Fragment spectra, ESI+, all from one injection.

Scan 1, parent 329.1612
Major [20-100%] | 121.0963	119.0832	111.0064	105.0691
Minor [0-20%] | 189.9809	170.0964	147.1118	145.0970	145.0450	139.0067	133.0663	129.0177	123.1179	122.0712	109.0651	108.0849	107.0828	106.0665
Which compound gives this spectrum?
Low-mass fragments fit 170.0964 C12H12N+, 147.1118 C6H15N2O2+, 145.0970 C6H13N2O2+, 121.0963 C4H13N2O2+, 109.0651 C7H9O+, 105.0691 C8H9+. Formula: undetermined. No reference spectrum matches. tR 36.2 min.

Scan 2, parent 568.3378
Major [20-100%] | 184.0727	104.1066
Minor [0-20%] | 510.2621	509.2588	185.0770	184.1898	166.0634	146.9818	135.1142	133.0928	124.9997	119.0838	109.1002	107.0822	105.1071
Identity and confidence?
C30H51NO7P+; most likely C30H50NO7P as [M+H]+. No structure assigned. Estimated probability 0.83. tR 36.5 min.
Assigned peaks: m/z 510.2621 C26H41NO7P+ (loss of C4H10); m/z 184.0727 C5H15NO4P+; m/z 124.9997 C2H6O4P+; m/z 104.1066 C5H14NO+

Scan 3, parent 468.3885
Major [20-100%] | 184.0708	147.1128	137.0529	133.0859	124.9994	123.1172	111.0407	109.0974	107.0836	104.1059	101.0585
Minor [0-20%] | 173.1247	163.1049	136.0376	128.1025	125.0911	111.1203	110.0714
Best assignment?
Low-mass fragments fit 133.0859 C6H13O3+, 123.1172 C9H15+, 104.1059 C5H14NO+. Formula: undetermined. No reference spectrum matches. tR 36.6 min.

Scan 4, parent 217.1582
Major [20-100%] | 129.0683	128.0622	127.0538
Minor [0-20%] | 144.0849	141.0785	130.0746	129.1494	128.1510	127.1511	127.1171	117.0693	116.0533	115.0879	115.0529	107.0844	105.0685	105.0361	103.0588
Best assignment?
Low-mass fragments fit 117.0693 C9H9+. Formula: undetermined. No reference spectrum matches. tR 36.1 min.

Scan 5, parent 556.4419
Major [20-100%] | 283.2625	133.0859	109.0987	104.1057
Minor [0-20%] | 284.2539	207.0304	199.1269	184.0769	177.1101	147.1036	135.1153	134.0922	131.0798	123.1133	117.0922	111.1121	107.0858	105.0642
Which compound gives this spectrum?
C28H62NO9+; most likely C28H58O9 as [M+NH4]+. No structure assigned. tR 36.4 min.

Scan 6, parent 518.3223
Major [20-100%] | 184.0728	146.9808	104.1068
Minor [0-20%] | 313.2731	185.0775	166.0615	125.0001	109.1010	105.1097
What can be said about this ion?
C26H49NO7P+; most likely C26H48NO7P as [M+H]+. No structure assigned. A better scan would help confirm this. Estimated probability 0.77. tR 36.6 min.
Assigned peaks: m/z 313.2731 C19H37O3+; m/z 184.0728 C5H15NO4P+; m/z 166.0615 C5H13NO3P+; m/z 125.0001 C2H6O4P+; m/z 104.1068 C5H14NO+

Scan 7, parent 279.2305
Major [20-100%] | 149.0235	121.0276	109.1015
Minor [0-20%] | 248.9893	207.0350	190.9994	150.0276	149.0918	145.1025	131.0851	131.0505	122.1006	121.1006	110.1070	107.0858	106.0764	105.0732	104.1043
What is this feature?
Ion formula probably C18H31O2+. A better scan would help confirm this. Some main peaks are unassigned, so the spectrum may be mixed. tR 36.8 min.

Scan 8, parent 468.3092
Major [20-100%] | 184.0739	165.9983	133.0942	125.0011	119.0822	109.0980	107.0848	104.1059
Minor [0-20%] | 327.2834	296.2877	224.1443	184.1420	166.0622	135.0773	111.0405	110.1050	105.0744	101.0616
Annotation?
Ion formula probably C22H47NO7P+. tR 36.2 min.

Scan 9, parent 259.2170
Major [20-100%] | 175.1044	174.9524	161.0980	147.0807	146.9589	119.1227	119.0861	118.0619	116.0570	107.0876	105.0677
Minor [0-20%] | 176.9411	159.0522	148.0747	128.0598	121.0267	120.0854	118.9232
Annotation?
Low-mass fragments fit 119.0861 C9H11+. Formula: undetermined. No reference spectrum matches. tR 36.8 min.

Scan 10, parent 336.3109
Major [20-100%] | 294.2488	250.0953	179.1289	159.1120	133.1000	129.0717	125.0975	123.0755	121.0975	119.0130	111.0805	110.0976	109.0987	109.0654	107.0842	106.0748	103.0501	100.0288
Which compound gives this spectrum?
Low-mass fragments fit 133.1000 C10H13+, 111.0805 C7H11O+, 109.0654 C7H9O+, 103.0501 C3H7N2O2+. Formula: undetermined. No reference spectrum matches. tR 36.7 min.

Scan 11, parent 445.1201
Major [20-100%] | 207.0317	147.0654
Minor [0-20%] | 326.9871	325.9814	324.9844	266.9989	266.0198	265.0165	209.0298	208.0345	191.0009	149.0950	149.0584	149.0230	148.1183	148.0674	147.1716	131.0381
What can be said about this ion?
Likely siloxane background ion. Estimated probability 0.95. tR 36.8 min.

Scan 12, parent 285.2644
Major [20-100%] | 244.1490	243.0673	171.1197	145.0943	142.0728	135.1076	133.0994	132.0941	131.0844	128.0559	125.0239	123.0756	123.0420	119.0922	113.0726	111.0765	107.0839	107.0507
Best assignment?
Formula: undetermined. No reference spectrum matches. tR 36.4 min.

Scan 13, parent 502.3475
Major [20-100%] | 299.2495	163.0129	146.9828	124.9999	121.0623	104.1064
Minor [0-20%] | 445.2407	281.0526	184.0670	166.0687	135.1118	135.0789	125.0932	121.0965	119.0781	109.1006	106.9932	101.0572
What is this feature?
Low-mass fragments fit 135.1118 C5H15N2O2+, 121.0965 C4H13N2O2+, 109.1006 C8H13+, 104.1064 C5H14NO+. Formula: undetermined. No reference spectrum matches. tR 36.0 min.

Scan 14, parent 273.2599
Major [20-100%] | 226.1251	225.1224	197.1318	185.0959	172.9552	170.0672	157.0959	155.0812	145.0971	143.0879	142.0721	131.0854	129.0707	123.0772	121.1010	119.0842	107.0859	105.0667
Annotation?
Low-mass fragments fit 107.0859 C8H11+. Formula: undetermined. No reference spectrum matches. tR 36.4 min.

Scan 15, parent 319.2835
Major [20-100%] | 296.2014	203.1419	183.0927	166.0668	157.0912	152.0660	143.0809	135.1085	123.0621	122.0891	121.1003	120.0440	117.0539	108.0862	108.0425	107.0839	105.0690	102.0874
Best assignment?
Low-mass fragments fit 117.0539 C5H9O3+, 105.0690 C8H9+. Formula: undetermined. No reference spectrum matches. tR 36.7 min.

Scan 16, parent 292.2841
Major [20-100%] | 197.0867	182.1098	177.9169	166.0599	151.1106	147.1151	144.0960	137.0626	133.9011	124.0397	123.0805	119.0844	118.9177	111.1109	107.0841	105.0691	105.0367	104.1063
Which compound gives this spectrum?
Low-mass fragments fit 104.1063 C5H14NO+. Formula: undetermined. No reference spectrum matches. tR 36.7 min.

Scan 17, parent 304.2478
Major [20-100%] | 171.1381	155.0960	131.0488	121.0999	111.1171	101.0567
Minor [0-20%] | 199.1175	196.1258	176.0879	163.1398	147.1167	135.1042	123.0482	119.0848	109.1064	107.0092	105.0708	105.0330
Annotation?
Ion formula probably C16H34NO4+. tR 36.2 min.

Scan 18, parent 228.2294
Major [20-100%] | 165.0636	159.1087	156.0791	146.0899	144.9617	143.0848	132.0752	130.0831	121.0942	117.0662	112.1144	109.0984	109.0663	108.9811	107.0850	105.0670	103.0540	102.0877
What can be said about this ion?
Formula: undetermined. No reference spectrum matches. tR 35.9 min.

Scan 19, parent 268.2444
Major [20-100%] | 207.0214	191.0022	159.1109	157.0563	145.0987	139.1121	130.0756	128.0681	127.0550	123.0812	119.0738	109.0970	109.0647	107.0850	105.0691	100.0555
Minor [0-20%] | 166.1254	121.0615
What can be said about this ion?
Formula: undetermined. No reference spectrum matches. tR 36.3 min.

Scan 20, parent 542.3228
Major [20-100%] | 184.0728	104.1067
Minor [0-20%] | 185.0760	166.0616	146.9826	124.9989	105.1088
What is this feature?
Likely the lipid LPC 20:5 (C28H48NO7P, [M+H]+). Estimated probability 0.82. tR 36.3 min.
Assigned peaks: m/z 184.0728 C5H15NO4P+; m/z 166.0616 C5H13NO3P+; m/z 124.9989 C2H6O4P+; m/z 104.1067 C5H14NO+

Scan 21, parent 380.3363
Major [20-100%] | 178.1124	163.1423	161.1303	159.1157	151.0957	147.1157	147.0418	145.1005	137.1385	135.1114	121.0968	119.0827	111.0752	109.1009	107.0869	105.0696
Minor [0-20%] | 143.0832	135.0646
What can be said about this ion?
Low-mass fragments fit 159.1157 C12H15+, 147.1157 C11H15+, 145.1005 C11H13+, 121.0968 C4H13N2O2+, 109.1009 C8H13+, 105.0696 C8H9+. Formula: undetermined. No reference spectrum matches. tR 36.6 min.

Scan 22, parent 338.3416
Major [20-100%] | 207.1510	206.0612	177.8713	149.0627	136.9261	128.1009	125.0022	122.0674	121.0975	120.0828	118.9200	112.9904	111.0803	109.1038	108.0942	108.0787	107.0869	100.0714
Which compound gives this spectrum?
Ion formula probably C22H44NO+. Some main peaks are unassigned, so the spectrum may be mixed. tR 36.9 min.

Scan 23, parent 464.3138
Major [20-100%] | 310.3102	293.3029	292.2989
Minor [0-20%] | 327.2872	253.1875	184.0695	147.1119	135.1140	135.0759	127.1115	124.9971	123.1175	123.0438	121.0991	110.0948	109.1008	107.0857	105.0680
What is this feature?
Likely the lipid LPE O-18:2 (C23H46NO6P, [M+H]+). Estimated probability 0.75. tR 36.2 min.
Assigned peaks: m/z 327.2872 C20H39O3+; m/z 310.3102 C20H40NO+; m/z 292.2989 C20H38N+; m/z 127.1115 C8H15O+; m/z 123.1175 C9H15+; m/z 123.0438 C7H7O2+; m/z 109.1008 C8H13+; m/z 107.0857 C8H11+

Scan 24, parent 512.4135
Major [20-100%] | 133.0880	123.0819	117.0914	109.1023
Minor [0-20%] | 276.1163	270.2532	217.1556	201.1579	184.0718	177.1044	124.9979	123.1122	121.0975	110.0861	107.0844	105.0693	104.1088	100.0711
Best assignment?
Low-mass fragments fit 117.0914 C6H13O2+, 107.0844 C8H11+, 105.0693 C8H9+. Formula: undetermined. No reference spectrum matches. tR 36.5 min.

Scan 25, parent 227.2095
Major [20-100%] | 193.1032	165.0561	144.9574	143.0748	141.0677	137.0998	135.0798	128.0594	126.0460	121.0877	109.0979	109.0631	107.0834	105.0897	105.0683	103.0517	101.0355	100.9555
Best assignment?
Formula: undetermined. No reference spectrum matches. tR 36.5 min.

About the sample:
Listed for the study as a whole: rat, mouse
Acquired on: 6530 QTOF/MS
Preparation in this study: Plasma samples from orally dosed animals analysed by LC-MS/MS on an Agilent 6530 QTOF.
Sample: material: plasma
Title: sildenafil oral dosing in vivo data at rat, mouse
